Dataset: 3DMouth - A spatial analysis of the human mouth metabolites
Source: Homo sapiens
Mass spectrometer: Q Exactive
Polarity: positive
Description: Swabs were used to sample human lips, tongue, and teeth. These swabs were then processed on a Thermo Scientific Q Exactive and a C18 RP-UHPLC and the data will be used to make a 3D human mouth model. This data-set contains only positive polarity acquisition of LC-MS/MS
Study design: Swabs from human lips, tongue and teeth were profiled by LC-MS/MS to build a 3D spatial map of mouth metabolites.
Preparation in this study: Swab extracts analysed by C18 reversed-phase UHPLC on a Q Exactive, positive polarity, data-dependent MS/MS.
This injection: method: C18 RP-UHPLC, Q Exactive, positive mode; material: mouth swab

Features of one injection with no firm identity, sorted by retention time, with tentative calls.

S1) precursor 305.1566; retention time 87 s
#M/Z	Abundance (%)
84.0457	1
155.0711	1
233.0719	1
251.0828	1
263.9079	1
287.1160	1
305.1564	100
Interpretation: Ion formula probably C12H26NaO7+. This scan alone may not settle the call.

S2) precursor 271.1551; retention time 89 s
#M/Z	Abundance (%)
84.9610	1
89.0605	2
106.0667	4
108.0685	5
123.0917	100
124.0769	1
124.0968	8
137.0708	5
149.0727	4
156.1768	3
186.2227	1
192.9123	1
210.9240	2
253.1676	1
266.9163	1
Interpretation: Ion formula probably C15H19N4O+.
Assigned peaks: 106.0667 C7H8N+; 123.0917 C7H11N2+; 137.0708 C7H9N2O+; 149.0727 C8H9N2O+
Chance of each structure for C15H18N4O [M+H]+: 1,3-bis(5-amino-2-methylphenyl)urea, Cc1ccc(N)cc1NC(=O)Nc1cc(N)ccc1C 0.23; 1,3-bis(3-amino-4-methylphenyl)urea, Cc1ccc(NC(=O)Nc2ccc(C)c(N)c2)cc1N 0.07; not listed 0.70

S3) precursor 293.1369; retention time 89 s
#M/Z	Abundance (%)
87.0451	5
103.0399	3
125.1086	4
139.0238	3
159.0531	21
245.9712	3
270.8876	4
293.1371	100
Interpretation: Ion C15H18N4NaO+, likely [M+Na]+ of C15H18N4O; structure open. Class: Benzene and substituted derivatives. Another ion of the same compound would help confirm this.
Assigned peaks: 125.1086 C7H13N2+; 159.0531 C7H8N2NaO+; 293.1371 C15H18N4NaO+ (precursor)

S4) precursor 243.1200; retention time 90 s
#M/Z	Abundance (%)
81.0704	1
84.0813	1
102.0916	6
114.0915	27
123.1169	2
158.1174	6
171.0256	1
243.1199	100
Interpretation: Composition C10H20NaO5+; not identified further. Another ion of the same compound would help confirm this.

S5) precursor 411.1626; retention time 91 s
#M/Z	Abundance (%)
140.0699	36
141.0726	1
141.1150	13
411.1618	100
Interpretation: Composition C18H28NaO9+; not identified further. Another ion of the same compound would help confirm this.

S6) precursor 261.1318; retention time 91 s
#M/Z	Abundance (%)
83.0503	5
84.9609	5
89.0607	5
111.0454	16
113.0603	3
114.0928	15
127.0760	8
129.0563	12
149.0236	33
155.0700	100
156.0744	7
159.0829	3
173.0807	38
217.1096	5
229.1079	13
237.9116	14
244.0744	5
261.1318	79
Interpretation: Probably not a sample metabolite as such: magnesium adduct ion, MgC12H19N3O2+.

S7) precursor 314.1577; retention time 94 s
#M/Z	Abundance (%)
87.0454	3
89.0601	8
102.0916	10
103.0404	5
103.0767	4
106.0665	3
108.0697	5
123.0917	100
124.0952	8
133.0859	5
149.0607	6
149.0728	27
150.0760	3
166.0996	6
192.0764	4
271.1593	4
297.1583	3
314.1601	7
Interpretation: Ion formula probably C16H20N5O2+. Another ion of the same compound would help confirm this.
Assigned peaks: 102.0916 C5H12NO+; 123.0917 C7H11N2+; 149.0607 C9H9O2+; 149.0728 C8H9N2O+; 314.1601 C16H20N5O2+ (precursor)

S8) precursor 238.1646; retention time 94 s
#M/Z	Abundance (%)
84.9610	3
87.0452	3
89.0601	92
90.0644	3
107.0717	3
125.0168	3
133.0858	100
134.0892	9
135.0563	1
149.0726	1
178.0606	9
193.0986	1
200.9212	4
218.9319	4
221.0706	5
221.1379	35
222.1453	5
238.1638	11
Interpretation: [M+NH4]+ of C10H20O5; best candidate, uncertain: 15-Crown-5, C1COCCOCCOCCOCCO1. Class: Organooxygen compounds.
Assigned peaks: 89.0601 C4H9O2+; 221.1379 C10H21O5+ (loss of NH3); 238.1638 C10H24NO5+ (precursor)
Chance of each structure: 15-Crown-5, C1COCCOCCOCCOCCO1 as [M+NH4]+ 0.59; 2-[2-[2-[2-(2-aminoethoxy)ethoxy]ethoxy]ethoxy]ethanol, NCCOCCOCCOCCOCCO as [M+H]+ 0.05; not listed 0.36
